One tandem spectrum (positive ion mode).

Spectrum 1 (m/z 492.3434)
m/z 74.096 (I 4) m/z 163.075 (I 5) [C10H11O2+] m/z 164.083 (I 3) m/z 165.091 (I 12) [C10H13O2+] m/z 203.107 (I 45) [C13H15O2+] m/z 205.122 (I 8) [C13H17O2+] m/z 220.146 (I 3) m/z 410.318 (I 5) [C26H40N3O+] m/z 420.300 (I 5) [C27H38N3O+] m/z 423.287 (I 4) m/z 438.313 (I 24) m/z 456.259 (I 6) m/z 456.323 (I 100) [C27H42N3O3+] m/z 474.333 (I 31) [C27H44N3O4+]
Identity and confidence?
Best ion formula, uncertain: C27H46N3O5+. Observed at 960 s.

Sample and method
Organism or sample type: Homo sapiens
Method: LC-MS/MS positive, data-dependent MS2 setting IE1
Material: meconium
Study: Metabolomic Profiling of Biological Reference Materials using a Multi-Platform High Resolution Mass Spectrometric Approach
Tags: Metabolomics, Biofluid
Accession: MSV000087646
